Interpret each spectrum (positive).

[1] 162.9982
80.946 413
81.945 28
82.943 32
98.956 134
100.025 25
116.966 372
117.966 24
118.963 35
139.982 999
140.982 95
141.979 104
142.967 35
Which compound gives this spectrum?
Reads as inorganic or metal-containing ion. RT = 6.0 min

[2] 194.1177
58.066 323 C3H8N+
82.934 32
89.060 40
93.070 36
95.086 58 C7H11+ (loss of C4H5NO2)
107.050 50 C7H7O+ (loss of C4H9NO)
107.085 50 C8H11+ (loss of C3H5NO2)
109.959 92
113.964 32
131.951 51
135.044 999 C8H7O2+ (loss of C3H9N)
135.117 49 C10H15+ (loss of CHNO2)
136.047 87
141.970 63
149.962 52
165.055 39
170.973 60
194.118 976 C11H16NO2+ precursor
Identity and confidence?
Ion formula probably C11H16NO2+. RT = 5.4 min.
Candidates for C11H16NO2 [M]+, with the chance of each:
(3-carboxyphenyl)methyl-trimethylazanium, C[N+](C)(C)Cc1cccc(C(=O)O)c1, p=0.47
(4-carboxyphenyl)methyl-trimethylazanium, C[N+](C)(C)Cc1ccc(C(=O)O)cc1, p=0.05
other, p=0.48

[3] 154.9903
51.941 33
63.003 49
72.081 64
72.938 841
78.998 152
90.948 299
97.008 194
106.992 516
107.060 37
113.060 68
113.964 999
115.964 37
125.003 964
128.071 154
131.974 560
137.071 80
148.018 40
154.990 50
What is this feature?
Likely iron adduct ion: FeC4H7N2O+. RT = 5.3 min

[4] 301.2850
57.071 111 C4H9+
74.097 999 C4H12N+
75.100 69
90.977 90
93.070 42 C7H9+
95.086 54 C7H11+
109.066 47
109.101 65 C8H13+
113.060 54 C6H9O2+
131.086 47 C10H11+
133.101 196 C10H13+
147.117 45 C11H15+
173.132 103
181.905 40
187.112 108
Best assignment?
Ion formula probably C17H37N2O2+. This scan alone may not settle the call. RT = 6.1 min

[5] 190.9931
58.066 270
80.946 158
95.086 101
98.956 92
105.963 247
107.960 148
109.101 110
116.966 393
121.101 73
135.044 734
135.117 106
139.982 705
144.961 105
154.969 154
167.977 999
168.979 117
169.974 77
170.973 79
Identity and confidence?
Reads as inorganic or metal-containing ion. RT = 6.4 min

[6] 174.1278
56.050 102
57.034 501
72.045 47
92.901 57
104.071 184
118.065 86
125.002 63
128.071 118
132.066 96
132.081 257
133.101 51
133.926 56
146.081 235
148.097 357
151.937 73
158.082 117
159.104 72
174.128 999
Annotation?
Ion formula probably C12H16N+. RT = 6.1 min

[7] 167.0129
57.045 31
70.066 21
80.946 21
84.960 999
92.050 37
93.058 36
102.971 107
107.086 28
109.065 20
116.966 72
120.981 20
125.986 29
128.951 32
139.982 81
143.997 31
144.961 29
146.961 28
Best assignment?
Reads as inorganic or metal-containing ion. RT = 6.5 min

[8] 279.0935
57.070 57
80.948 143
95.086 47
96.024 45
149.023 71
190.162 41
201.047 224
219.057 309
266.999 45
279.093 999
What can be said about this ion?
Ion formula probably C18H16OP+. RT = 6.2 min

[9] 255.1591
57.071 269 C4H9+
83.086 69 C6H11+
95.086 124 C7H11+
109.101 321 C8H13+
111.081 64 C7H11O+
125.096 61 C8H13O+
135.081 65 C9H11O+
137.096 89 C9H13O+
139.076 205 C8H11O2+
140.068 82
149.132 186 C11H17+
151.148 183 C11H19+
167.143 151 C11H19O+ (loss of C3H4O3)
173.133 86 C13H17+ (loss of CH6O4)
191.143 74 C13H19O+ (loss of CH2O2 + H2O)
195.138 999 C12H19O2+ (loss of C2H4O2)
196.141 156
219.217 85
Which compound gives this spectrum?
Ion C14H23O4+, likely [M+H]+ of C14H22O4; structure open. RT = 6.2 min

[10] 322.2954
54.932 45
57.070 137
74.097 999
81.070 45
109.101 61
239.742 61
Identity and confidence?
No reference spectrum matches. No confident formula. By mass alone: 109.101 C8H13+, 74.097 C4H12N+, 57.070 C4H9+. RT = 5.4 min

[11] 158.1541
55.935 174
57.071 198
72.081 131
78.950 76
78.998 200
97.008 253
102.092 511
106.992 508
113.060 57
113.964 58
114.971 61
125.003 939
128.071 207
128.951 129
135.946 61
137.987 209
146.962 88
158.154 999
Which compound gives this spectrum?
Ion formula probably C9H20NO+. RT = 5.7 min

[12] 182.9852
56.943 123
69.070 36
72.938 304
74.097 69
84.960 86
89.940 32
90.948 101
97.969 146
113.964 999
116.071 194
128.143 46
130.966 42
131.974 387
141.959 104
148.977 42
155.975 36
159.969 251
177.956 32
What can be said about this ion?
Reads as inorganic or metal-containing ion. RT = 6.0 min

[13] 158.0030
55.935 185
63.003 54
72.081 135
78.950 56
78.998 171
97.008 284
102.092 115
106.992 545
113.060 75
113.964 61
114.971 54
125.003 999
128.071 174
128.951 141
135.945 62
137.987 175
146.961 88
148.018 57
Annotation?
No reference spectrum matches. No confident formula. RT = 5.9 min

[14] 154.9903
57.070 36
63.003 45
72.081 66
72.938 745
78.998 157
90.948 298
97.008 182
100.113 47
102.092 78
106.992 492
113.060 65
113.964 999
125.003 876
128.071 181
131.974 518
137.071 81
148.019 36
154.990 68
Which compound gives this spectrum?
Likely iron adduct ion: FeC4H7N2O+. RT = 5.9 min

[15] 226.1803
55.055 266 C4H7+
57.071 270 C4H9+
67.055 150 C5H7+
69.071 378 C5H9+
71.086 151 C5H11+
81.071 602 C6H9+
83.086 582 C6H11+
90.977 999
93.070 195 C7H9+
95.086 428 C7H11+
97.065 128 C6H9O+
97.102 349 C7H13+
107.086 201 C8H11+
121.101 206 C9H13+
124.112 131 C8H14N+
163.148 296 C12H19+ (loss of CH5NO2)
180.175 691 C12H22N+ (loss of CH2O2)
226.180 630 C13H24NO2+ precursor
Which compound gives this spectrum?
Ion formula probably C13H24NO2+. RT = 5.5 min

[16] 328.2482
57.071 112 C4H9+
73.029 27
74.097 999 C4H12N+
75.100 57
92.035 26
106.944 29
149.096 43 C10H13O+
159.117 27
187.112 313
188.114 45
199.111 37
203.106 37
213.127 41
269.189 49
282.181 26
Which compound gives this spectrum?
Ion C18H34NO4+, likely [M+H]+ of C18H33NO4; structure open. This scan alone may not settle the call. RT = 6.2 min

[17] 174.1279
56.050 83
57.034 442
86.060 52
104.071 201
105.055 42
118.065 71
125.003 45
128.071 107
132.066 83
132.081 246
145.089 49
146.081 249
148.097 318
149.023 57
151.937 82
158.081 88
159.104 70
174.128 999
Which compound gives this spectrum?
Ion formula probably C12H16N+. RT = 6.5 min

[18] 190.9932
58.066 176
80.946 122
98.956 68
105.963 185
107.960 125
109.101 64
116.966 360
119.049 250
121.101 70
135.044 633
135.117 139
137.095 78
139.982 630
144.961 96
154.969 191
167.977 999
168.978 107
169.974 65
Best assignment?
Reads as inorganic or metal-containing ion. RT = 5.4 min

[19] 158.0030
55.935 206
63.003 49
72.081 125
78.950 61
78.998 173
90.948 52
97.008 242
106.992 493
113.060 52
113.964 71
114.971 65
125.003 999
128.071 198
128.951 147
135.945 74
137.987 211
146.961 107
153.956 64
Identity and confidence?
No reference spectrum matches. No confident formula. RT = 5.3 min

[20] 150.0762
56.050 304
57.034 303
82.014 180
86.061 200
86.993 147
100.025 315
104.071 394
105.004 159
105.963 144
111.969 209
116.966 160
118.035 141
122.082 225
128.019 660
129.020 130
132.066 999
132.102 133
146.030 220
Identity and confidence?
Ion C5H12NO4+, likely [M+H]+ of C5H11NO4; structure open. RT = 6.3 min

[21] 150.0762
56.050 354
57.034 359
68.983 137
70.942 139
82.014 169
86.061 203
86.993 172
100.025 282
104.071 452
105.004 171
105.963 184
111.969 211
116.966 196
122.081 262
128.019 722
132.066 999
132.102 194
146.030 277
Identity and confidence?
Ion C5H12NO4+, likely [M+H]+ of C5H11NO4; structure open. Much of the strong signal is not assigned to this ion. RT = 5.8 min

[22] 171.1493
55.055 120 C4H7+
57.034 606 C3H5O+
72.045 842 C3H6NO+ (loss of C6H13N)
83.086 258 C6H11+ (loss of C3H8N2O)
89.071 999 C3H9N2O+ (loss of C6H10)
90.904 146
97.008 72
118.065 89
122.020 152
131.085 123
131.930 169
132.081 255
146.081 357
148.978 141
149.941 317
150.014 193
159.104 88
171.149 799 C9H19N2O+ precursor
Identity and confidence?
Ion C9H19N2O+, likely [M+H]+ of C9H18N2O; structure open. RT = 5.5 min

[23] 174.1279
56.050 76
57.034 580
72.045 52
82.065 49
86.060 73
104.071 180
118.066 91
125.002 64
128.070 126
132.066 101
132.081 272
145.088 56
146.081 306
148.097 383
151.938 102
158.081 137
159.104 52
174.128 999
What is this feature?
Ion formula probably C12H16N+. Much of the strong signal is not assigned to this ion. RT = 5.5 min

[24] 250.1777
57.071 56 C4H9+
59.050 168 C3H7O+
69.070 72 C5H9+
81.070 94 C6H9+
95.086 253 C7H11+
97.102 72 C7H13+
104.108 99 C5H14NO+
107.086 90 C8H11+
109.102 182 C8H13+
119.086 52 C9H11+
121.101 102 C9H13+
137.133 104 C10H17+
145.101 58 C11H13+
191.179 618
192.183 59
197.116 59
233.189 85
250.177 999 C13H25NNaO2+ precursor
What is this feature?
Ion C13H25NNaO2+, likely [M+Na]+ of C13H25NO2; structure open. This ion alone may not settle the call. RT = 6.1 min

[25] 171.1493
55.055 92 C4H7+
57.034 616 C3H5O+
72.045 889 C3H6NO+ (loss of C6H13N)
83.086 261 C6H11+ (loss of C3H8N2O)
88.953 73
89.071 999 C3H9N2O+ (loss of C6H10)
90.904 151
118.065 93
122.020 168
131.930 166
132.065 99
132.081 269
146.081 333
148.977 95
149.941 247
150.014 285
159.104 79
171.149 853 C9H19N2O+ precursor
Annotation?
Ion C9H19N2O+, likely [M+H]+ of C9H18N2O; structure open. RT = 6.0 min

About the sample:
Instrument: Q Exactive HF
Study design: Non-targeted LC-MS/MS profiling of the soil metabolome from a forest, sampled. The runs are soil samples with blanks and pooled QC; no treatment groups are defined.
Run details: run type: blank
Project: Tuebingen Forest Soil Meta-Metabolome
Keywords: Soil, Meta-Metabolome
